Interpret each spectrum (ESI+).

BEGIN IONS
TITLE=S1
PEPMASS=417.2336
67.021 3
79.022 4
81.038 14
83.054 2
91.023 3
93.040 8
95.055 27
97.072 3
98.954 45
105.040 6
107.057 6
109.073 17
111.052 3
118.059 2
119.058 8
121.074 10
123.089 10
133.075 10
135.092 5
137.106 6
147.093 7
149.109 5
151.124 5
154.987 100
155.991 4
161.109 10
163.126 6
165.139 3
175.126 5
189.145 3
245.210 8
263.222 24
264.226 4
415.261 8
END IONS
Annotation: Small ions: 135.092 C8H11N2+, 133.075 C8H9N2+. Formula: undetermined. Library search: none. Eluted at 5.1 min.

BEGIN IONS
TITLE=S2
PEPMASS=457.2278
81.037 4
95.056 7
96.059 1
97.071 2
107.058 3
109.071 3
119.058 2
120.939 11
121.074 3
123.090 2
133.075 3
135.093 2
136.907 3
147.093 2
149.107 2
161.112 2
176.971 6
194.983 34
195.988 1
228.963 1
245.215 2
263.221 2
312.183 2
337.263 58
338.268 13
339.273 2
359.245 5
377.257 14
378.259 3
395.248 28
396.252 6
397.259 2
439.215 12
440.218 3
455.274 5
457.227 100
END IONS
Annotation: Precursor loses H2O to 439.215. Small ions: 133.075 C8H9N2+. Formula: undetermined. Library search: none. Eluted at 5.1 min.

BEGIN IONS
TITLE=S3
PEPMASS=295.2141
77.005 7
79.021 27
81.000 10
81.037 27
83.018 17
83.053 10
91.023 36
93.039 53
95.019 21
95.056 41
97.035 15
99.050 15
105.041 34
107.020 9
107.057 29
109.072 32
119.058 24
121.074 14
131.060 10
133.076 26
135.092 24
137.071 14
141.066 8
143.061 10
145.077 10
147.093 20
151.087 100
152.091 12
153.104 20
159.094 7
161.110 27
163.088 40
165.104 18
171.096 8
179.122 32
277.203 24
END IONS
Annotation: Precursor loses H2O to 277.203. Small ions: 141.066 C6H9N2O2+, 135.092 C8H11N2+, 133.076 C8H9N2+, 131.060 C8H7N2+. Formula: undetermined. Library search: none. Eluted at 5.2 min.

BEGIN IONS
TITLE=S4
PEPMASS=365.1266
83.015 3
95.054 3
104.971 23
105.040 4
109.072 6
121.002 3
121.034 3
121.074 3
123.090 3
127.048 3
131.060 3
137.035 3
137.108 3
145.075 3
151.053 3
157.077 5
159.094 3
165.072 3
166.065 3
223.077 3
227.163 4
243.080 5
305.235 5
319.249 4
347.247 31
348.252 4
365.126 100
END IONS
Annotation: Small ions: 145.075 C9H9N2+, 137.108 C8H13N2+, 131.060 C8H7N2+. Formula: undetermined. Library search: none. Eluted at 5.2 min.

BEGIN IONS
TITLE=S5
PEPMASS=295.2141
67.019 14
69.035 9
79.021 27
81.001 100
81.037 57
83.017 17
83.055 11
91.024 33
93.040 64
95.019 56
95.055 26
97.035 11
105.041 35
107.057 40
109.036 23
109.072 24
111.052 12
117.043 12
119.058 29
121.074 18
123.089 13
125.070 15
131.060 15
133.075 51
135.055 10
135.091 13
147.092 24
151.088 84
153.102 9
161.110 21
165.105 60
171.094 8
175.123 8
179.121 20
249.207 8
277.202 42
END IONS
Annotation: Precursor loses H2O to 277.202. Small ions: 135.091 C8H11N2+, 131.060 C8H7N2+. Formula: undetermined. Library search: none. Eluted at 5.2 min.

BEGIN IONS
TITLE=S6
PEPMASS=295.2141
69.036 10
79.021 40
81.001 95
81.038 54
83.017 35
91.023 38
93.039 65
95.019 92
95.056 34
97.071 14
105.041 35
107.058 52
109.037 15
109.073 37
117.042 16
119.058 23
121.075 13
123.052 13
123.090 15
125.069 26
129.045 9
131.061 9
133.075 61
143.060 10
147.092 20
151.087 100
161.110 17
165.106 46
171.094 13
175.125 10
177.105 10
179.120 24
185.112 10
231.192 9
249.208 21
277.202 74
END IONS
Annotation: Precursor loses H2O to 277.202, CH2O2 to 249.208. Small ions: 147.092 C9H11N2+. Formula: undetermined. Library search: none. Eluted at 5.3 min.

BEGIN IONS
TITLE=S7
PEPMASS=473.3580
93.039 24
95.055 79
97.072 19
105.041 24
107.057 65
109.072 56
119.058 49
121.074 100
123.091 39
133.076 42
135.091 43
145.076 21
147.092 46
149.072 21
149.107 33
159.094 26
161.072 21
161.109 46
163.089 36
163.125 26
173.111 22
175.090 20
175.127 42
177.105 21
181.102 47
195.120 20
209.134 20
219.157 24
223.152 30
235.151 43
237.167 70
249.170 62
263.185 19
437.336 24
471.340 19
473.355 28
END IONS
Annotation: Precursor loses 2 H2O to 437.336. Small ions: 149.107 C9H13N2+, 147.092 C9H11N2+, 145.076 C9H9N2+, 133.076 C8H9N2+, 123.091 C7H11N2+. Formula: undetermined. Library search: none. Eluted at 5.4 min.

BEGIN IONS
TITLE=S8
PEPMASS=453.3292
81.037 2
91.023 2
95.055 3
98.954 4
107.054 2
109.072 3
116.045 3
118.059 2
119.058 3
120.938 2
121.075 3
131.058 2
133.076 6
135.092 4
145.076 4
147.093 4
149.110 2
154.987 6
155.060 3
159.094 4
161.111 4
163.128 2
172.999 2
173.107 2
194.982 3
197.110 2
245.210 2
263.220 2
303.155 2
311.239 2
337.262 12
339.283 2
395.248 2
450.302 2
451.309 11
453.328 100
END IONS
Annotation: Small ions: 173.107 C11H13N2+, 145.076 C9H9N2+, 133.076 C8H9N2+. Formula: undetermined. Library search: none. Eluted at 5.6 min.

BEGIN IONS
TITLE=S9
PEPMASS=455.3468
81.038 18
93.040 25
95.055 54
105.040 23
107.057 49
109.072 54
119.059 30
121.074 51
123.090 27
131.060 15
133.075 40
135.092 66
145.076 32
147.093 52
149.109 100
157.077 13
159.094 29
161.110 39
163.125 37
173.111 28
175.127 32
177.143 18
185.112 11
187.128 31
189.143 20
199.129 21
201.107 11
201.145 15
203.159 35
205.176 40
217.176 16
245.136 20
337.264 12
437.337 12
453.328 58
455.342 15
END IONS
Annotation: Small ions: 145.076 C9H9N2+, 135.092 C8H11N2+, 133.075 C8H9N2+, 131.060 C8H7N2+. Formula: undetermined. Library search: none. Eluted at 5.6 min.

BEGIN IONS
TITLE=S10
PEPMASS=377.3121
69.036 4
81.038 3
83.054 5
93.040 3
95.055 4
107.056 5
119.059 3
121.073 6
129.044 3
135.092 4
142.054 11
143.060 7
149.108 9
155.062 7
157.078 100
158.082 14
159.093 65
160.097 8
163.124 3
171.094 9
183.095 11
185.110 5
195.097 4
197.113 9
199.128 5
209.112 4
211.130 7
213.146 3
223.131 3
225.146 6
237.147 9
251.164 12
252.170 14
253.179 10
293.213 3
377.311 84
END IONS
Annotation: Small ions: 149.108 C9H13N2+, 143.060 C9H7N2+. Formula: undetermined. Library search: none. Eluted at 5.7 min.

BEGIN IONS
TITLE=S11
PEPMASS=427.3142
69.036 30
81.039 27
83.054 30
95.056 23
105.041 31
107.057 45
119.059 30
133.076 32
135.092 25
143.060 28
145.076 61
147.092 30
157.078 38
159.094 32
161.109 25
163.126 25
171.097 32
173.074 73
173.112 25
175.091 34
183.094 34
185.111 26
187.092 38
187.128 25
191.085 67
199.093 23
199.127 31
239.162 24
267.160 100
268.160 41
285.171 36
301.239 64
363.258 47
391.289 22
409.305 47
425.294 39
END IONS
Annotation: Small ions: 147.092 C9H11N2+, 145.076 C9H9N2+, 143.060 C9H7N2+, 135.092 C8H11N2+, 133.076 C8H9N2+. Formula: undetermined. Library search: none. Eluted at 5.8 min.

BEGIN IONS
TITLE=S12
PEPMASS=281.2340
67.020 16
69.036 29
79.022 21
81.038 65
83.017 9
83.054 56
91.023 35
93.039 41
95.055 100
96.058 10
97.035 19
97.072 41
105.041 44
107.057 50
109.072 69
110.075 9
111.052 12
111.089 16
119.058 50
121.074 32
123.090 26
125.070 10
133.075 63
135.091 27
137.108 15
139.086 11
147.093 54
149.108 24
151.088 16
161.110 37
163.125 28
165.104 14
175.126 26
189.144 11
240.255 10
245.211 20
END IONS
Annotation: Precursor loses 2 H2O to 245.211. Small ions: 137.108 C8H13N2+. Formula: undetermined. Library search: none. Eluted at 6.0 min.

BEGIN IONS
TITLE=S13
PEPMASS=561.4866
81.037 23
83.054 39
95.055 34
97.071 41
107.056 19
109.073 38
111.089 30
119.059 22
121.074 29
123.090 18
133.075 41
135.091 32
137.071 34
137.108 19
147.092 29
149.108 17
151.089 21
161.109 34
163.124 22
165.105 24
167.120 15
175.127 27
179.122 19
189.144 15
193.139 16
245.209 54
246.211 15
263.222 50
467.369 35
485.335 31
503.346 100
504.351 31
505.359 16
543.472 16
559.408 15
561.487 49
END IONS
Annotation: Small ions: 147.092 C9H11N2+, 137.108 C8H13N2+, 135.091 C8H11N2+, 133.075 C8H9N2+. Formula: undetermined. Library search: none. Eluted at 6.0 min.

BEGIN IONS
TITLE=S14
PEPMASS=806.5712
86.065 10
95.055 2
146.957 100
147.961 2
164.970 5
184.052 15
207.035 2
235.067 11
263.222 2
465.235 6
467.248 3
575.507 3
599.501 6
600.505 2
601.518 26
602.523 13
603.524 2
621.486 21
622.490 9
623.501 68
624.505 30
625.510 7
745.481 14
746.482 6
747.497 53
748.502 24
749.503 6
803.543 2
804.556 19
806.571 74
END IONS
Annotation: Tentative composition C46H81NO8P+. Eluted at 6.2 min.
Peak formulas, by exact mass: 599.501: C39H67O4+ | 601.518: C39H69O4+ | 747.497: C43H72O8P+ loss of C3H9N | 806.571: C46H81NO8P+ precursor

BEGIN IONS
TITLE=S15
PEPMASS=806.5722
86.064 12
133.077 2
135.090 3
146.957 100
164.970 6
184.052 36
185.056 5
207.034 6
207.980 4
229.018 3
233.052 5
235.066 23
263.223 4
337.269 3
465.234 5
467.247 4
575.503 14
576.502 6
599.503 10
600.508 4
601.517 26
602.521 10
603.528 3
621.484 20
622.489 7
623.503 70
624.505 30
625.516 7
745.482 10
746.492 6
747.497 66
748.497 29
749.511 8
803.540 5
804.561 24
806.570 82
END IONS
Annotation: Tentative composition C46H81NO8P+. Eluted at 6.3 min.
Peak formulas, by exact mass: 575.503: C37H67O4+ | 599.503: C39H67O4+ | 601.517: C39H69O4+ | 621.484: C34H70O7P+ | 747.497: C43H72O8P+ loss of C3H9N | 749.511: C43H74O8P+ loss of C3H7N | 806.570: C46H81NO8P+ precursor

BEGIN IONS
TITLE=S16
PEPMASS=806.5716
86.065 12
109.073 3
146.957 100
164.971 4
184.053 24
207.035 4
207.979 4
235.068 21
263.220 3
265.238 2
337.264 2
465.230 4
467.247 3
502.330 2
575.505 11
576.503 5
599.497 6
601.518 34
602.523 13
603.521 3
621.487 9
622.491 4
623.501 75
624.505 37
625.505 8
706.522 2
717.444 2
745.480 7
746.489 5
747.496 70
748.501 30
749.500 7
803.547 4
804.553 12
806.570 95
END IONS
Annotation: Tentative composition C46H81NO8P+. Eluted at 6.3 min.
Peak formulas, by exact mass: 575.505: C37H67O4+ | 601.518: C39H69O4+ | 747.496: C43H72O8P+ loss of C3H9N | 806.570: C46H81NO8P+ precursor

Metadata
Organism or sample type: Bolbitius titubans
MS platform: impact HD
Study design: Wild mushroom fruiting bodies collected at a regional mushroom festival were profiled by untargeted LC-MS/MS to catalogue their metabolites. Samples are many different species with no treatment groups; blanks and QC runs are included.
Material: mushroom fruiting body tissue
Extract: methanol
Setting: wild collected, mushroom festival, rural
Project: Mount Pisgah Mushrooms 2019 Samples
